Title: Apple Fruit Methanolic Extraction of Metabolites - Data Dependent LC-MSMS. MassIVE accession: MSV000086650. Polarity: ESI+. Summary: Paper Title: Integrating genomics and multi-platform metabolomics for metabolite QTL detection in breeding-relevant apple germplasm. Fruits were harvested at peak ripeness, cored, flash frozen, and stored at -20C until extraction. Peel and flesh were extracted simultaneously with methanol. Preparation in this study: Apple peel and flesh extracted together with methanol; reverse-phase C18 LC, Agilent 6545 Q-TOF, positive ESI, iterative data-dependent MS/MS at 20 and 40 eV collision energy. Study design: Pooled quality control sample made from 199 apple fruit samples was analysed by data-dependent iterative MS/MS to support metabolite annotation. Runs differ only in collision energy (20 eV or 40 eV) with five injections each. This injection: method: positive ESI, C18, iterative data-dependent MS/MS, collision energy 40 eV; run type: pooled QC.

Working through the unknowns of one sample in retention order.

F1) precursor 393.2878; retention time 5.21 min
57.0703 999 C4H9+ from *C(C)(C)C
376.2601 164 C21H34N3O3+ (loss of NH3)
209.1289 145 C11H17N2O2+
275.1764 123 C16H23N2O2+ from *c1cc(NC(=O)C(C)(C)C)cc(NC(=O)C(C)(C)C)c1
302.1883 113 C19H26O3+•
292.2021 96 C16H26N3O2+ from *Nc1cc(NC(=O)C(C)(C)C)cc(NC(=O)C(C)(C)C)c1
218.1284 68 C12H16N3O+
125.0708 56 C6H9N2O+
293.1886 54
208.1431 38
Call: Likely CC(C)(C)C(=O)Nc1cc(NC(=O)C(C)(C)C)cc(NC(=O)C(C)(C)C)c1 (C21H33N3O3, [M+NH4]+). Estimated probability 0.71.
Possible structures for C21H33N3O3 [M+NH4]+ (probability): CC(C)(C)C(=O)Nc1cc(NC(=O)C(C)(C)C)cc(NC(=O)C(C)(C)C)c1, p=71%; CC(C)(C)C(=O)Nc1cccc(NC(=O)C(C)(C)C)c1NC(=O)C(C)(C)C, p=4%; none of these, p=25%

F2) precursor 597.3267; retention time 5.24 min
409.2212 999
227.1283 729 C12H19O4+
211.0939 662 C9H16NaO4+
97.1004 522 C7H13+
597.3221 463 C29H50NaO11+ (precursor)
171.1018 360 C9H15O3+
437.2161 348 C21H34NaO8+
107.0846 237 C8H11+
183.0973 201
83.0854 194 C6H11+
Call: Best ion formula, uncertain: C29H50NaO11+.

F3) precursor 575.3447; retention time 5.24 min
125.0959 999 C8H13O+
97.1015 916 C7H13+
171.1026 638 C9H15O3+
107.0853 340 C8H11+
83.0853 304 C6H11+
55.0549 298 C4H7+
67.0551 251 C5H7+
227.1289 240 C12H19O4+
43.0179 183 C2H3O+
55.0184 113 C3H3O+
Call: Best ion formula, uncertain: C29H51O11+.

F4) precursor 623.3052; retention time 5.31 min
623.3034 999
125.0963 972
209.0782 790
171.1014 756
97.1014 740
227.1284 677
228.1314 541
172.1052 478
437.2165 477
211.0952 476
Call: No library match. No confident formula. By mass alone: 125.0963 C8H13O+, 97.1014 C7H13+.

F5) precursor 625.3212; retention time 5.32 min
437.2160 999
211.0945 804 C9H16NaO4+
625.3207 600 C30H50NaO12+ (precursor)
227.1284 426 C12H19O4+
171.1027 225 C9H15O3+
125.0967 182 C8H13O+
97.1017 109 C7H13+
438.2177 98
55.0551 71 C4H7+
415.2350 66 C21H35O8+
Call: Best ion formula, uncertain: C30H50NaO12+.

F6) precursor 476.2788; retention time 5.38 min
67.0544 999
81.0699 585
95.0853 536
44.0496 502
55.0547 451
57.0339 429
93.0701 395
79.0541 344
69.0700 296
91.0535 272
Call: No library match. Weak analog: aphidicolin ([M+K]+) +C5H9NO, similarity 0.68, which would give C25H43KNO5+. Tentative formulas, best first: C23H43NO7P+ 0.35; C25H38N3O6+ 0.12. By mass alone: 95.0853 C7H11+, 93.0701 C7H9+, 91.0535 C7H7+, 81.0699 C6H9+, 79.0541 C6H7+, 69.0700 C5H9+, 67.0544 C5H7+, 57.0339 C3H5O+, 55.0547 C4H7+, 44.0496 C2H6N+.

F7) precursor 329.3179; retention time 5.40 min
57.0702 999 C4H9+
43.0551 592 C3H7+
71.0859 441 C5H11+
58.0653 273 C3H8N+
95.0861 242 C7H11+
69.0701 230 C5H9+
81.0699 146 C6H9+
109.1013 112 C8H13+
55.0543 111 C4H7+
85.1010 103 C6H13+
Call: Ion C19H41N2O2+, likely [M+H]+ of C19H40N2O2; structure open. Likely class: Fatty Acyls. Estimated probability 0.78.
Possible structures for C19H40N2O2 [M+H]+ (probability): N,N-dimethyl-3-(tetradecanoylamino)propan-1-amine oxide, CCCCCCCCCCCCCC(=O)NCCC[N+](C)(C)[O-], p=30%; none of these, p=70%

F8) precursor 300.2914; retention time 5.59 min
57.0706 999 C4H9+
43.0547 679 C3H7+
58.0654 379 C3H8N+
71.0861 267 C5H11+
95.0859 215 C7H11+
55.0546 208 C4H7+
67.0533 194 C5H7+
45.0340 155 C2H5O+
109.0982 132
56.0504 120 C3H6N+
Call: Ion C18H38NO2+, likely [M+H]+ of C18H37NO2; structure open. Estimated probability 0.85.

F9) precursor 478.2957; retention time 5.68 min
81.0701 999 C6H9+
67.0547 971 C5H7+
69.0701 855 C5H9+
95.0857 732 C7H11+
55.0548 705 C4H7+
57.0339 643 C3H5O+
44.0499 397 C2H6N+
83.0858 370 C6H11+
109.1013 317 C8H13+
93.0701 220 C7H9+
Call: Ion C23H45NO7P+, likely [M+H]+ of C23H44NO7P; structure open. Likely class: Glycerophospholipids. Estimated probability 0.89.

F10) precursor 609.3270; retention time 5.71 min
421.2203 999
211.0949 955 C9H16NaO4+
609.3252 933 C30H50NaO11+ (precursor)
195.0997 889 C9H16NaO3+
227.1283 591 C12H19O4+
125.0958 556 C8H13O+
171.1009 453 C9H15O3+
109.1004 345 C8H13+
437.2155 305
97.1016 248 C7H13+
Call: Best ion formula, uncertain: C30H50NaO11+.

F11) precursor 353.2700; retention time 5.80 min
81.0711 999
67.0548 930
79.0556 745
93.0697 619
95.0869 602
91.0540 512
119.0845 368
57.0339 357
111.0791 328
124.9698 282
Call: The ion is C21H37O4+. This scan alone may not settle the call.

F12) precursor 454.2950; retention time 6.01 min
44.0502 999 C2H6N+
57.0704 320 C4H9+
43.0543 228 C3H7+
71.0860 207 C5H11+
95.0861 126 C7H11+
107.0846 122
81.0716 69
313.2720 66
282.2807 61 C18H36NO+
123.0816 59
Call: A weak lead: LPE 16:0, C21H44NO7P, [M+H]+. Estimated probability 0.59.

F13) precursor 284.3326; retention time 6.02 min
60.0812 999 C3H10N+
43.0545 494 C3H7+
57.0700 333 C4H9+
41.0391 151 C3H5+
44.0498 124 C2H6N+
45.0578 62
71.0867 57
58.0650 50 C3H8N+
Call: [M]+ of C19H42N; a weak lead is cetrimonium, CCCCCCCCCCCCCCCC[N+](C)(C)C or something close to it. Estimated probability 0.59.
Possible structures for C19H42N [M]+ (probability): cetrimonium, CCCCCCCCCCCCCCCC[N+](C)(C)C, p=59%; none of these, p=41%

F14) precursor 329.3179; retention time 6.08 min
57.0703 999 C4H9+
43.0545 522 C3H7+
71.0860 276 C5H11+
85.1009 241 C6H13+
58.0656 183 C3H8N+
95.0859 165 C7H11+
69.0701 123 C5H9+
81.0697 120 C6H9+
55.0547 115 C4H7+
268.2642 84 C17H34NO+ (loss of C2H7NO)
Call: Ion C19H41N2O2+, likely [M+H]+ of C19H40N2O2; structure open. Likely class: Fatty Acyls. Estimated probability 0.78.
Possible structures for C19H40N2O2 [M+H]+ (probability): N,N-dimethyl-3-(tetradecanoylamino)propan-1-amine oxide, CCCCCCCCCCCCCC(=O)NCCC[N+](C)(C)[O-], p=30%; none of these, p=70%

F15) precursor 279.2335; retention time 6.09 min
67.0548 999 C5H7+
81.0692 804 C6H9+
95.0857 498 C7H11+
79.0541 280 C6H7+
93.0703 262 C7H9+
69.0695 224 C5H9+
149.0237 172
107.0842 89
65.0388 83 C5H5+
116.0511 82
Call: Ion C18H31O2+, likely [M+H]+ of C18H30O2; structure open. Likely class: Fatty Acyls. Estimated probability 0.73.

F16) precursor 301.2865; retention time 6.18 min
57.0706 999 C4H9+
43.0550 349 C3H7+
71.0860 210 C5H11+
58.0654 160 C3H8N+
85.1015 124 C6H13+
109.1013 93 C8H13+
55.0552 85 C4H7+
95.0864 79 C7H11+
41.0399 75
81.0715 56
Call: [M+H]+ of C17H36N2O2; a weak lead is lauramidopropyl dimethylamine oxide, CCCCCCCCCCCC(=O)NCCC[N+](C)(C)[O-] or something close to it. Estimated probability 0.51.
Possible structures for C17H36N2O2 [M+H]+ (probability): lauramidopropyl dimethylamine oxide, CCCCCCCCCCCC(=O)NCCC[N+](C)(C)[O-], p=39%; 1-(dodecanoylamino)-N,N-dimethylpropan-1-amine oxide, CCCCCCCCCCCC(=O)NC(CC)[N+](C)(C)[O-], p=6%; none of these, p=55%

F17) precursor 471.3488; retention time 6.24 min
119.0867 999
175.1491 951 C13H19+
95.0852 740 C7H11+
189.1649 735 C14H21+
93.0699 640 C7H9+
121.1002 610
133.0993 573
109.1018 517 C8H13+
145.1019 502 C11H13+
235.1690 500 C15H23O2+
Call: The ion is C30H47O4+. Likely class: Prenol lipids. Estimated probability 0.99.

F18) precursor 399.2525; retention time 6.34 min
45.0340 999 C2H5O+
57.0705 653 C4H9+ from *CCCC
55.0548 231 C4H7+
41.0396 93 C3H5+
98.9843 88 H4O4P+
67.0540 30
Call: Likely Tri(butoxyethyl)phosphate, CCCCOCCOP(=O)(OCCOCCCC)OCCOCCCC (C18H39O7P, [M+H]+). Estimated probability 0.83.
Possible structures for C18H39O7P [M+H]+ (probability): Tri(butoxyethyl)phosphate, CCCCOCCOP(=O)(OCCOCCCC)OCCOCCCC, p=83%; tris[2-(2-methylpropoxy)ethyl] phosphate, CC(C)COCCOP(=O)(OCCOCC(C)C)OCCOCC(C)C, p=5%; none of these, p=12%

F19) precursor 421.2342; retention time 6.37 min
67.0552 999 C5H7+
55.0550 187 C4H7+
96.0876 172
163.1500 146
133.1006 145 C10H13+
119.0839 142
107.0857 137 C8H11+
81.0704 128 C6H9+
130.0759 125
41.0390 114 C3H5+
Call: Likely Tri(butoxyethyl)phosphate, CCCCOCCOP(=O)(OCCOCCCC)OCCOCCCC or a close isomer (C18H39O7P, [M+Na]+). Likely class: Organic phosphoric acids and derivatives. This scan alone may not settle the call. Estimated probability 0.86.
Possible structures for C18H39O7P [M+Na]+ (probability): Tri(butoxyethyl)phosphate, CCCCOCCOP(=O)(OCCOCCCC)OCCOCCCC, p=33%; none of these, p=67%

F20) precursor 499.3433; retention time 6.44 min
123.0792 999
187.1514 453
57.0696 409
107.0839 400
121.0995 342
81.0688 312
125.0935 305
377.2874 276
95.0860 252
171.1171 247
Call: Best ion formula, uncertain: C31H47O5+.

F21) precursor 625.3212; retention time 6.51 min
211.0946 999 C9H16NaO4+
437.2159 819
227.1287 501 C12H19O4+
625.3199 494 C30H50NaO12+ (precursor)
125.0964 346 C8H13O+
171.1013 229 C9H15O3+
438.2184 137
97.1002 134
415.2344 120 C21H35O8+
83.0862 119 C6H11+
Call: Best ion formula, uncertain: C30H50NaO12+.

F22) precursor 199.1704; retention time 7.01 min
41.0396 999 C3H5+
43.0550 640 C3H7+
55.0550 270 C4H7+
69.0695 242 C5H9+
53.0385 168 C4H5+
67.0551 53 C5H7+
56.0228 35
65.0382 33
Call: Best ion formula, uncertain: C12H23O2+. This spectrum alone may not be enough to confirm it. Estimated probability 0.84.

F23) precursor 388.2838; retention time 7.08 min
160.1103 999 C9H15NNa+
91.0540 992 C7H7+
156.9973 863
112.0890 678
124.9989 551
57.0694 443 C4H9+
114.9827 440
45.0330 413 C2H5O+
173.0100 395
356.2581 365 C21H35NNaO2+ (loss of CH4O)
Call: Best ion formula, uncertain: C22H39NNaO3+. This scan alone may not settle the call. Estimated probability 0.71.

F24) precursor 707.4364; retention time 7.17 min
707.4344 999 C37H64NaO11+ (precursor)
519.3305 528
293.2102 409
437.2166 313
211.0950 254 C9H16NaO4+
227.1283 129 C12H19O4+
125.0964 118 C8H13O+
520.3368 66
83.0855 57 C6H11+
171.1035 45
Call: Best ion formula, uncertain: C37H64NaO11+.

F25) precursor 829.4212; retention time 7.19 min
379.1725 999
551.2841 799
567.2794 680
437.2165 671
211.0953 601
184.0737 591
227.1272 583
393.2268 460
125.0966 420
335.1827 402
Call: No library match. No confident formula. By mass alone: 125.0966 C8H13O+.

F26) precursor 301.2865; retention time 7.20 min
57.0702 999 C4H9+
43.0544 505 C3H7+
71.0855 391 C5H11+
95.0859 139 C7H11+
55.0546 126 C4H7+
85.1015 126 C6H13+
58.0651 107 C3H8N+
240.2322 83 C15H30NO+ (loss of C2H7NO)
81.0696 73 C6H9+
69.0695 64 C5H9+
Call: [M+H]+ of C17H36N2O2; a weak lead is lauramidopropyl dimethylamine oxide, CCCCCCCCCCCC(=O)NCCC[N+](C)(C)[O-] or something close to it. Estimated probability 0.51.
Possible structures for C17H36N2O2 [M+H]+ (probability): lauramidopropyl dimethylamine oxide, CCCCCCCCCCCC(=O)NCCC[N+](C)(C)[O-], p=39%; 1-(dodecanoylamino)-N,N-dimethylpropan-1-amine oxide, CCCCCCCCCCCC(=O)NC(CC)[N+](C)(C)[O-], p=6%; none of these, p=55%

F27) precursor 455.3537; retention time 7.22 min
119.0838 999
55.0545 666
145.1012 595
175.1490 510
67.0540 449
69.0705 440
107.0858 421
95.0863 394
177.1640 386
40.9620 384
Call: The ion is C30H47O3+.

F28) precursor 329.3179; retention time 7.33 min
57.0702 999 C4H9+
71.0862 521 C5H11+
43.0546 354 C3H7+
85.1013 206 C6H13+
58.0657 151 C3H8N+
268.2649 122 C17H34NO+ (loss of C2H7NO)
81.0711 110
109.1013 108 C8H13+
95.0841 75
67.0551 67 C5H7+
Call: Ion C19H41N2O2+, likely [M+H]+ of C19H40N2O2; structure open. Likely class: Fatty Acyls. Estimated probability 0.79.
Possible structures for C19H40N2O2 [M+H]+ (probability): N,N-dimethyl-3-(tetradecanoylamino)propan-1-amine oxide, CCCCCCCCCCCCCC(=O)NCCC[N+](C)(C)[O-], p=30%; none of these, p=70%

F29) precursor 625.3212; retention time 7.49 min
211.0946 999 C9H16NaO4+
437.2155 998
625.3179 567 C30H50NaO12+ (precursor)
227.1281 379 C12H19O4+
125.0965 286 C8H13O+
171.1019 231 C9H15O3+
97.1011 198 C7H13+
107.0855 84 C8H11+
438.2195 65
46.0655 61
Call: Best ion formula, uncertain: C30H50NaO12+.

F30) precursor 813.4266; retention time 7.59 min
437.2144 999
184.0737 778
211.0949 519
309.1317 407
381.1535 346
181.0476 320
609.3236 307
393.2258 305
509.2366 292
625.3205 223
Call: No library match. No confident formula.

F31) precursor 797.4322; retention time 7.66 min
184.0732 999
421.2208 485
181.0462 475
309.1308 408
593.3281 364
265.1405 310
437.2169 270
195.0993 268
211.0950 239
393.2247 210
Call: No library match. No confident formula.

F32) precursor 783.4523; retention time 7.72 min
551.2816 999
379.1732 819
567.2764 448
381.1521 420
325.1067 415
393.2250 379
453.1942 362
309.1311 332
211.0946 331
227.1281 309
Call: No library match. No confident formula.

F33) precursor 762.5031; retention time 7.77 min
227.1280 999 C12H19O4+
171.1018 870 C9H15O3+
125.0959 823 C8H13O+
97.1010 624 C7H13+
67.0548 322 C5H7+
109.1009 260 C8H13+
81.0701 258 C6H9+
55.0545 206 C4H7+
397.2233 191 C21H33O7+
83.0855 186 C6H11+
Call: Ion C39H72NO13+, likely [M+NH4]+ of C39H68O13; structure open. Estimated probability 0.71.

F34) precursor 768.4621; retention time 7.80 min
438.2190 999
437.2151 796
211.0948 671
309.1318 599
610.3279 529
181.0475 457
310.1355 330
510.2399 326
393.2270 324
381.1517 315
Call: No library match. No confident formula.
